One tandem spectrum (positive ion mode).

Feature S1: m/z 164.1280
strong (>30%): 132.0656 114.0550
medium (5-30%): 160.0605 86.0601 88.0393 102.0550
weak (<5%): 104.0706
Best ion formula, uncertain: C7H18NO3+. Much of the strong signal is not assigned to this ion.
